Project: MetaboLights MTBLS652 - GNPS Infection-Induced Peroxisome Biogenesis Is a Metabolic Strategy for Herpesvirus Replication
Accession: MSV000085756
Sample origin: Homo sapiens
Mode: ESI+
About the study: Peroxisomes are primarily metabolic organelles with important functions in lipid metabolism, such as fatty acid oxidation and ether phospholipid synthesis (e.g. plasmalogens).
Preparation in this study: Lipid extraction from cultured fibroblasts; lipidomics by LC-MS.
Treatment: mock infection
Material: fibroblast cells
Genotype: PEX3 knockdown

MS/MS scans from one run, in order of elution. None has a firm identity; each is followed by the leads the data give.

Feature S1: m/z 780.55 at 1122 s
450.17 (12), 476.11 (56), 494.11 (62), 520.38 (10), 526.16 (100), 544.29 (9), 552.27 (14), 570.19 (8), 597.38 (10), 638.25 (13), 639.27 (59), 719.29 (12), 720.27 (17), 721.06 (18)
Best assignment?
Tentative composition C44H79NO8P+. A better scan would help confirm this.

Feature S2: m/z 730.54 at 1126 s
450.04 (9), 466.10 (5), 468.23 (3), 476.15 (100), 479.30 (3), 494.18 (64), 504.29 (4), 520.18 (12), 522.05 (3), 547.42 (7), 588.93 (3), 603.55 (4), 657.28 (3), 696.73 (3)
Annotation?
Tentative composition C40H77NO8P+. A better scan would help confirm this.

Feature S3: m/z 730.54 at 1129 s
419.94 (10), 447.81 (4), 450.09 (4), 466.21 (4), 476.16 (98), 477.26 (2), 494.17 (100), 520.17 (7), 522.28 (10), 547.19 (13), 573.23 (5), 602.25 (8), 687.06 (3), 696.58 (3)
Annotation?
Tentative composition C40H77NO8P+. A better scan would help confirm this.

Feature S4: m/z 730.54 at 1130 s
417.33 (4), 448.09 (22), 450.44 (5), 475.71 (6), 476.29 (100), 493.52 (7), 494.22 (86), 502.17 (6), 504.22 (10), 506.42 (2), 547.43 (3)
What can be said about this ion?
Tentative composition C40H77NO8P+. A better scan would help confirm this.

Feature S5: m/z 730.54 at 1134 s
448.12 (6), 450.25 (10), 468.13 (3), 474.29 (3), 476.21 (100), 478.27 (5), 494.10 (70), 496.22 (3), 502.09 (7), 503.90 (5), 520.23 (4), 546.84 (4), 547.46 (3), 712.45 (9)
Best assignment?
Tentative composition C40H77NO8P+. A better scan would help confirm this.

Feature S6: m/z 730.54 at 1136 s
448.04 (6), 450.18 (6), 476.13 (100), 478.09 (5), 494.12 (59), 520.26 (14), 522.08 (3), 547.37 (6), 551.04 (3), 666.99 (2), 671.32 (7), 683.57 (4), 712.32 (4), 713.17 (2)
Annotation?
Tentative composition C40H77NO8P+. A better scan would help confirm this.

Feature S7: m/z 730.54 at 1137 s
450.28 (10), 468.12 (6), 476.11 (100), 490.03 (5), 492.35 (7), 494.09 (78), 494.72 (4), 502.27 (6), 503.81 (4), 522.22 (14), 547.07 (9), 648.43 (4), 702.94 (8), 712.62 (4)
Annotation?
Tentative composition C40H77NO8P+. A better scan would help confirm this.

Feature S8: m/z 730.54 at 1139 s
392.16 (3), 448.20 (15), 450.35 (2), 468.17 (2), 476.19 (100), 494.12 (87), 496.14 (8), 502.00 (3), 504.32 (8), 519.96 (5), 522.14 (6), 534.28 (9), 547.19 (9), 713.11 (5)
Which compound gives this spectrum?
Tentative composition C40H77NO8P+. A better scan would help confirm this.

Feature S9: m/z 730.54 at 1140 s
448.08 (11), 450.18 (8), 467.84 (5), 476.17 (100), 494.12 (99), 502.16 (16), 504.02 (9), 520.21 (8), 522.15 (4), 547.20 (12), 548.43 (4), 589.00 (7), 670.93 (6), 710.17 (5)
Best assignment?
Tentative composition C40H77NO8P+.

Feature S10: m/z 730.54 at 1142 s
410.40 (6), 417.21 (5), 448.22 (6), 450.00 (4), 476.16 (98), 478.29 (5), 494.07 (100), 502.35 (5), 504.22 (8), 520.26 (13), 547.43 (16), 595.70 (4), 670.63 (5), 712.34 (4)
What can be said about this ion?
Tentative composition C40H77NO8P+. A better scan would help confirm this.

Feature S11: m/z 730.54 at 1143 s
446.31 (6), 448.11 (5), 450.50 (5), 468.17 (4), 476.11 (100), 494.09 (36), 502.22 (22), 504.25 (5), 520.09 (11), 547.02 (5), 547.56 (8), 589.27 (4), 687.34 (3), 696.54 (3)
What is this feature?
Tentative composition C40H77NO8P+. A better scan would help confirm this.

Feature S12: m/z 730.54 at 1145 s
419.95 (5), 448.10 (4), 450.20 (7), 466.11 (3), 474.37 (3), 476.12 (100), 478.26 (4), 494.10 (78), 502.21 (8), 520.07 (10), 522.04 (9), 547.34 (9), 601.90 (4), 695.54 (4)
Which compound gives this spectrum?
Tentative composition C40H77NO8P+. A better scan would help confirm this.

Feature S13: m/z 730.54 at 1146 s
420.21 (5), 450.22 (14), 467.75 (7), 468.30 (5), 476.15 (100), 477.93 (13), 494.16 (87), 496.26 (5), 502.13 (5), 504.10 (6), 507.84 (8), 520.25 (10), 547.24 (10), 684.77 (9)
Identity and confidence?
Tentative composition C40H77NO8P+. A better scan would help confirm this.

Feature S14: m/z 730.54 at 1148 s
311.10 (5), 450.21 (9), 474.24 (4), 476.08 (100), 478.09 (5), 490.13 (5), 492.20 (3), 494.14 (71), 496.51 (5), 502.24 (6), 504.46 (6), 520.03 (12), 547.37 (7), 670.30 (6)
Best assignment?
Tentative composition C40H77NO8P+. A better scan would help confirm this.

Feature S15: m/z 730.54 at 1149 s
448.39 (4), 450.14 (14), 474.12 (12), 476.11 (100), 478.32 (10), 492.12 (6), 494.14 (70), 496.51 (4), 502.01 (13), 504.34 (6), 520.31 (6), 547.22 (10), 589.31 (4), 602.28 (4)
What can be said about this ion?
Tentative composition C40H77NO8P+. A better scan would help confirm this.

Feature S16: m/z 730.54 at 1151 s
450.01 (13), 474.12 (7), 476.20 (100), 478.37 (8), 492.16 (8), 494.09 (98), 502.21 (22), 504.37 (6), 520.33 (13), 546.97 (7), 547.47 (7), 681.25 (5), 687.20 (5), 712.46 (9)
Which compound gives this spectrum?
Tentative composition C40H77NO8P+. A better scan would help confirm this.

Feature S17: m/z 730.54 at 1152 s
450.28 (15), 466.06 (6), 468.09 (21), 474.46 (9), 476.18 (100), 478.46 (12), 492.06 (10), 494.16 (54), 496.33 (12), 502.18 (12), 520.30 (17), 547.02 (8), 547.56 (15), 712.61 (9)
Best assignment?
Tentative composition C40H77NO8P+. A better scan would help confirm this.

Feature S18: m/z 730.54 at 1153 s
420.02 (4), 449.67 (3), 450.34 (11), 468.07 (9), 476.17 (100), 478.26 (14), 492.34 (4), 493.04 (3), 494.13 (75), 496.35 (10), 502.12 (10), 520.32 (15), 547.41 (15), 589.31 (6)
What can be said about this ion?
Tentative composition C40H77NO8P+. A better scan would help confirm this.

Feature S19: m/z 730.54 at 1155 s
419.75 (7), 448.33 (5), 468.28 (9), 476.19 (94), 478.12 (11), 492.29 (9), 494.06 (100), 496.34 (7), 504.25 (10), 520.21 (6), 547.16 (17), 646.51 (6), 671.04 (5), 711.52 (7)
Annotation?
Tentative composition C40H77NO8P+. A better scan would help confirm this.

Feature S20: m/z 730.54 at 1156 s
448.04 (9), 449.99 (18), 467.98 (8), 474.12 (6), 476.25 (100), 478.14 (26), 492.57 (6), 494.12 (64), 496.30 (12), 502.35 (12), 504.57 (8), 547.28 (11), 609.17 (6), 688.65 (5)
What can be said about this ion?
Tentative composition C40H77NO8P+.

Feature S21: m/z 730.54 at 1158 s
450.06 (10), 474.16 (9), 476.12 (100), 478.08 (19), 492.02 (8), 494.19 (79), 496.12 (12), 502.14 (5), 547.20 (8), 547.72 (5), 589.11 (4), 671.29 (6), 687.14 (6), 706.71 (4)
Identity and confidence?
Tentative composition C40H77NO8P+. A better scan would help confirm this.

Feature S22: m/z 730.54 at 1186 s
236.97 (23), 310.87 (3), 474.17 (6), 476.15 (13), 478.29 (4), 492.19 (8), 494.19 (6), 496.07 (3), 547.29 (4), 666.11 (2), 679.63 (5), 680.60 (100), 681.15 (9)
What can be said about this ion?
Tentative composition C40H77NO8P+. A better scan would help confirm this.

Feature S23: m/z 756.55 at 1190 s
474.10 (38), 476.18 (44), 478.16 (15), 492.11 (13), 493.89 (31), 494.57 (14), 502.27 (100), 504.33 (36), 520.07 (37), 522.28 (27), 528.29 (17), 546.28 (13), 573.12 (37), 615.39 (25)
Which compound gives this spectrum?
A weak lead: PC 34:3, C42H78NO8P, [M+H]+.

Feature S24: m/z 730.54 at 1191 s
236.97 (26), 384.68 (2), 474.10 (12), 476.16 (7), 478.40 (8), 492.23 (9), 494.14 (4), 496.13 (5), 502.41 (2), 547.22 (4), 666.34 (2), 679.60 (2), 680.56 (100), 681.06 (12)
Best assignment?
Tentative composition C40H77NO8P+. A better scan would help confirm this.

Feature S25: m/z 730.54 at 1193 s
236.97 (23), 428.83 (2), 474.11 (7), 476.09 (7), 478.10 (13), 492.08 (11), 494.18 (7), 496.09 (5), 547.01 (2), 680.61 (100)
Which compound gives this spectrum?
Tentative composition C40H77NO8P+. A better scan would help confirm this.

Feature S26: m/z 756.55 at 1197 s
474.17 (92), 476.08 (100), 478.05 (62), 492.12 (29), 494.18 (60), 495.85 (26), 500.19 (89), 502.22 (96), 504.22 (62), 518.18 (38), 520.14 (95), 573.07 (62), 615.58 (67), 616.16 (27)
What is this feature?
Tentative composition C42H79NO8P+.

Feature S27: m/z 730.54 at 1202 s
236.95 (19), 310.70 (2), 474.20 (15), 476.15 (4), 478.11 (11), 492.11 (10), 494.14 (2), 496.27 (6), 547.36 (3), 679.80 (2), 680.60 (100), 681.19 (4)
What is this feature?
Tentative composition C40H77NO8P+. A better scan would help confirm this.

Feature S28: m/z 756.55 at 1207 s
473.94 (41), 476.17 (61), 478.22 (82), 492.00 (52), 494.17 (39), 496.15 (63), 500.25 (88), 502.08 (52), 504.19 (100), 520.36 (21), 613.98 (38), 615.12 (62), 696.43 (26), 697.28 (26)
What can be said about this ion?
Tentative composition C42H79NO8P+.

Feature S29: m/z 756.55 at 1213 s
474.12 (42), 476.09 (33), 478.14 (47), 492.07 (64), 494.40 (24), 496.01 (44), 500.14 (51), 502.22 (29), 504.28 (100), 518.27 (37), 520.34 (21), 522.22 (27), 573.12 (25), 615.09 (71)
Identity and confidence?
A weak lead: PC 34:3, C42H78NO8P, [M+H]+.
